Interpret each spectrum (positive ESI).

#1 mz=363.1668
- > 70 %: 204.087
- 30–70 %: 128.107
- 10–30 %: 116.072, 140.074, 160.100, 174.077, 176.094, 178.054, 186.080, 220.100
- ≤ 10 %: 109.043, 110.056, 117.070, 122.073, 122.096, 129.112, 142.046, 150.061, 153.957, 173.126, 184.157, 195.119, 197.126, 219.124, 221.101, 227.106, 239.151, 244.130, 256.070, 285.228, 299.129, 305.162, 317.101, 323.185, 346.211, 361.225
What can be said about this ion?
Fragments with one fitting formula: 117.070 C9H9+, 116.072 C5H10NO2+. No formula scored well. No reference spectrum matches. It comes off at 2.6 min.

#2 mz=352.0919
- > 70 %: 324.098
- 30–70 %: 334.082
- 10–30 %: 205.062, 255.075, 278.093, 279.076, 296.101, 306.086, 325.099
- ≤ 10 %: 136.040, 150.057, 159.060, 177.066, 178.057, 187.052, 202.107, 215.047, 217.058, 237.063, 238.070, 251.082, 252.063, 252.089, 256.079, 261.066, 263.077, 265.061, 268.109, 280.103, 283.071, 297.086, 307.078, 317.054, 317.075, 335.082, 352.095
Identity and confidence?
Likely formula C18H13N3O5 ([M+H]+, ion C18H14N3O5+). It comes off at 3.0 min.
Peaks:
  352.095 = C18H14N3O5+ precursor
  334.082 = C18H12N3O4+ (loss of H2O)
  324.098 = C17H14N3O4+ (loss of CO)
  306.086 = C17H12N3O3+ (loss of CH2O2)
  279.076 = C16H11N2O3+ (loss of C2H3NO2)
  278.093 = C16H12N3O2+ (loss of C2H2O3)
  261.066 = C16H9N2O2+ (loss of C2H5NO3)
  251.082 = C15H11N2O2+
  215.047 = C11H7N2O3+
  205.062 = C10H9N2O3+
  187.052 = C10H7N2O2+
  177.066 = C9H9N2O2+
  136.040 = C7H6NO2+

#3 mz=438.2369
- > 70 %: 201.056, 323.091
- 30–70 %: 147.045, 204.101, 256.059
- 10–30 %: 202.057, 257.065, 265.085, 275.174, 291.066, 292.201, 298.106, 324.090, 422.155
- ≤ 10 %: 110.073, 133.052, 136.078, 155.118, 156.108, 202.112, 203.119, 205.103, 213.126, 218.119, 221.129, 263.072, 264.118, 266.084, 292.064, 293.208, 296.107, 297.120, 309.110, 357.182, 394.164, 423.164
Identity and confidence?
The ion is C25H32N3O4+. This scan alone may not settle the call. It comes off at 3.1 min.

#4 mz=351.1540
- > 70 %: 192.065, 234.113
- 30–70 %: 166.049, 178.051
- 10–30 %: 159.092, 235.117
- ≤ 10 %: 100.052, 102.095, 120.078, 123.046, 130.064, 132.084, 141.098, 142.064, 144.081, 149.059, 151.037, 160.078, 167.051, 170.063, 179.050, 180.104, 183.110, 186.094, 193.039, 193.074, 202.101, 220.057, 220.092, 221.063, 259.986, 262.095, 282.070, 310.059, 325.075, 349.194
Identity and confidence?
Fragments with one fitting formula: 159.092 C10H11N2+, 144.081 C10H10N+. Often a marker: 159.092 (tryptophan immonium); isomers are possible. No formula scored well. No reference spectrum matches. It comes off at 3.3 min.

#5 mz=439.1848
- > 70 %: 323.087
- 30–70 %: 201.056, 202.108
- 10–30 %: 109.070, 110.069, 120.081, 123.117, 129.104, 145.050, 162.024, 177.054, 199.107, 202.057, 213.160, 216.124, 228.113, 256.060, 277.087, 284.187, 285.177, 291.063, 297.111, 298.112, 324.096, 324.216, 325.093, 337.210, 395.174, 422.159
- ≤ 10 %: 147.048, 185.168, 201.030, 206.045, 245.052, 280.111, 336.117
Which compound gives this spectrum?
Likely formula C24H26N2O6 ([M+H]+, ion C24H27N2O6+). This scan alone may not settle the call. It comes off at 3.3 min.
Peaks:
  422.159 = C24H24NO6+ (loss of NH3)
  395.174 = C23H25NO5+•
  297.111 = C13H17N2O6+
  291.063 = C13H11N2O6+
  284.187 = C18H24N2O+•
  277.087 = C18H13O3+
  256.060 = C14H10NO4+
  228.113 = C10H16N2O4+•
  216.124 = C10H18NO4+
  206.045 = C10H8NO4+
  202.108 = C9H16NO4+
  201.056 = C12H9O3+
  177.054 = C10H9O3+
  145.050 = C6H9O4+
  123.117 = C9H15+
  120.081 = C8H10N+

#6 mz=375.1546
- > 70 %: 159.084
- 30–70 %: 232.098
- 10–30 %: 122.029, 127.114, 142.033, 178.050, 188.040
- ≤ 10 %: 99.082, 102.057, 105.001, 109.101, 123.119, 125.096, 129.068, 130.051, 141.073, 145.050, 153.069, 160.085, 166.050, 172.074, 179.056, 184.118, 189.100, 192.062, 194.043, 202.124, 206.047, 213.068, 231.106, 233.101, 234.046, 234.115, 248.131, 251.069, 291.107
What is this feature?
Fragments with one fitting formula: 130.051 C5H8NO3+, 109.101 C8H13+. No formula scored well. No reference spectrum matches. It comes off at 3.4 min.

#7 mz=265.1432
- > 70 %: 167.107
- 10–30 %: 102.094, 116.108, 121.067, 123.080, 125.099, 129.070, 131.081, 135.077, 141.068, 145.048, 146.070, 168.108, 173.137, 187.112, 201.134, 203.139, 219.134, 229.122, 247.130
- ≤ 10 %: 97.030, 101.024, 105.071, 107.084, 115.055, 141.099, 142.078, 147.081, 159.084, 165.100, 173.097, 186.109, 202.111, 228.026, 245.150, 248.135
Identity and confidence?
Likely formula C15H20O4 ([M+H]+, ion C15H21O4+). It comes off at 3.5 min.

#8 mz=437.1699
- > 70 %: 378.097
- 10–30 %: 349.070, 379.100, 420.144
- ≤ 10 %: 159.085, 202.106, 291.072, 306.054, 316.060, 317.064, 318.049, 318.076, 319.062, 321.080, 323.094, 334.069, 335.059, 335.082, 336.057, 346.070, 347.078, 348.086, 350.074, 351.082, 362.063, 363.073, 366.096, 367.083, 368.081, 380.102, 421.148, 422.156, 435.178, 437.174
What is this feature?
Neutral losses: NH3 to 420.144, C3H9N to 378.097. No formula scored well. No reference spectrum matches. It comes off at 3.5 min.

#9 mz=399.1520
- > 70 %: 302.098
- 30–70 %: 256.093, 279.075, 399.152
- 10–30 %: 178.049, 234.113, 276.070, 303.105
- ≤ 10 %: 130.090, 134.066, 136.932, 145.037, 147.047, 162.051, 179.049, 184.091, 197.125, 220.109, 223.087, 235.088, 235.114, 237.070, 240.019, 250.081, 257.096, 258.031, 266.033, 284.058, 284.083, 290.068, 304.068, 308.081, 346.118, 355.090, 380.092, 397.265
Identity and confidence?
Tentative composition C19H24N2NaO6+. Another ion of the same compound would help confirm this. It comes off at 3.5 min.

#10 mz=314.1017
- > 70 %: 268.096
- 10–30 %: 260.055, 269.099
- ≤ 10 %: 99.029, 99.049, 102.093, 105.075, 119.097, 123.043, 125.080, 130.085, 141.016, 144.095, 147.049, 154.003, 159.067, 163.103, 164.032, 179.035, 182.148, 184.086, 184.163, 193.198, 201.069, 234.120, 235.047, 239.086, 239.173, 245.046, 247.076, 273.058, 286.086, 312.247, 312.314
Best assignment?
Likely formula C17H15NO5 ([M+H]+, ion C17H16NO5+). It comes off at 3.6 min.
Peaks:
  268.096 = C16H14NO3+ (loss of CH2O2)
  260.055 = C13H10NO5+ (loss of C4H6)
  245.046 = C13H9O5+ (loss of C4H7N)
  159.067 = C7H11O4+
  123.043 = C7H7O2+

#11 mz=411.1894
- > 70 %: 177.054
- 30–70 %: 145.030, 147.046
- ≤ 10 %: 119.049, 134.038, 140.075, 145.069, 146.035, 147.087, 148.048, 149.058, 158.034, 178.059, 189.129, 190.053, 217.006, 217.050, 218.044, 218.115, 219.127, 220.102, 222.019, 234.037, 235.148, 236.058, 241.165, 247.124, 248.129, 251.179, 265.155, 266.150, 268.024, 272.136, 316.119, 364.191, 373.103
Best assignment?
[M+H]+ of C23H26N2O5; best candidate, uncertain: COc1cc(C=CC(=O)NCCCCNC(=O)C=Cc2ccc(O)cc2)ccc1O. Likely class: Cinnamic acids and derivatives. It comes off at 3.7 min.
Candidates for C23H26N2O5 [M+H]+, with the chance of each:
  COc1cc(C=CC(=O)NCCCCNC(=O)C=Cc2ccc(O)cc2)ccc1O: 70%
  Coumaroyl feruloylputrescine, COc1cc(C=CC(=O)N(CCCCN)C(=O)C=Cc2ccc(O)cc2)ccc1O: 4%
  other: 26%
Peaks:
  265.155 = C14H21N2O3+
  248.129 = C14H18NO3+
  235.148 = C18H19+
  177.054 = C10H9O3+
  145.030 = C9H5O2+
  119.049 = C8H7O+

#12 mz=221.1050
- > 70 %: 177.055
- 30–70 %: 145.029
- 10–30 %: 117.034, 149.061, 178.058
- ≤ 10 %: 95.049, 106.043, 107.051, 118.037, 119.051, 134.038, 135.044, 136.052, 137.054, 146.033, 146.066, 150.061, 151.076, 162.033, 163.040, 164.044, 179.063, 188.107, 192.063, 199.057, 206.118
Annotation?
Probably not a sample metabolite as such: calcium adduct ion, CaC6H19N3O3+. It comes off at 3.8 min.

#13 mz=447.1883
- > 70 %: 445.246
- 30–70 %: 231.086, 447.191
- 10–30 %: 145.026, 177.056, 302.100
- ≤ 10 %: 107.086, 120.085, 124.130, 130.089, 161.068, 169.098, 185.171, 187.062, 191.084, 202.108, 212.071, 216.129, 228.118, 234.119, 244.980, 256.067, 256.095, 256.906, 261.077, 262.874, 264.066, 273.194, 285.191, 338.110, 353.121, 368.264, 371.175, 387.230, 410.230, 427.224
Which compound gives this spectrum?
The ion is C24H28N2NaO5+. Another ion of the same compound would help confirm this. It comes off at 3.9 min.

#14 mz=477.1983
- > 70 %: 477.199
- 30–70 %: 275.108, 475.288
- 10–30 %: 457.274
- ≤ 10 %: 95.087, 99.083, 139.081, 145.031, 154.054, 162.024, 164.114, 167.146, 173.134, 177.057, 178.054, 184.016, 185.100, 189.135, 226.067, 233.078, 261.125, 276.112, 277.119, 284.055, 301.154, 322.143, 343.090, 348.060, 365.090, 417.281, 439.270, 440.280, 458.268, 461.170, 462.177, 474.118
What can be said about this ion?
The ion is C25H30N2NaO6+. Another ion of the same compound would help confirm this. It comes off at 4.0 min.

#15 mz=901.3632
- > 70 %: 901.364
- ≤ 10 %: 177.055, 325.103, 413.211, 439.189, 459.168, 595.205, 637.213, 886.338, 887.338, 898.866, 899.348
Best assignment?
Tentative composition C48H54N4NaO12+. Another ion of the same compound would help confirm this. It comes off at 4.1 min.
Peaks:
  901.364 = C48H54N4NaO12+ precursor
  886.338 = C47H51N4NaO12+•
  177.055 = C10H9O3+

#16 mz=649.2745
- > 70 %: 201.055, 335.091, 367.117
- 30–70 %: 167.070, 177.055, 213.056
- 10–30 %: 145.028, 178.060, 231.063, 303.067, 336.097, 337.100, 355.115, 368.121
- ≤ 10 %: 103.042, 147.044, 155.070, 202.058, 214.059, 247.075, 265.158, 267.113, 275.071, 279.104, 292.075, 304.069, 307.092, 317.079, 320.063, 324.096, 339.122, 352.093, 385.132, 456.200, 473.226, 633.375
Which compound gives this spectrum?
Likely formula C35H40N2O10 ([M+H]+, ion C35H41N2O10+). It comes off at 4.1 min.
Candidates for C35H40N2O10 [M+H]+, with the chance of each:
  COc1cc(C=CC(=O)NCCCCNC(=O)C=Cc2cc(OC)c3c(c2)C(CO)C(c2cc(OC)c(O)c(OC)c2)O3)ccc1O (in silico): 10%
  other: 90%
Peaks:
  456.200 = C32H26NO2+
  337.100 = C22H13N2O2+
  320.063 = C11H14NO10+
  317.079 = C15H13N2O6+
  307.092 = C14H15N2O6+
  303.067 = C19H11O4+
  279.104 = C18H15O3+
  275.071 = C18H11O3+
  231.063 = C8H11N2O6+
  213.056 = C13H9O3+
  201.055 = C12H9O3+
  177.055 = C10H9O3+
  145.028 = C9H5O2+

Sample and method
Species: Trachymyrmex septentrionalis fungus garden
MS platform: maXis
Study design: Fungus garden of the leafcutter-like ant Trachymyrmex septentrionalis was deconstructed into fungus garden samples, corn flour substrate, ant trash and ants. Extracts were profiled by LC-MS/MS to map the chemistry of each component.
Sample metadata: extract: dichloromethane:methanol 2:1; material: fungus garden; method: C18 reversed phase, ESI positive, maXis Q-TOF
Title: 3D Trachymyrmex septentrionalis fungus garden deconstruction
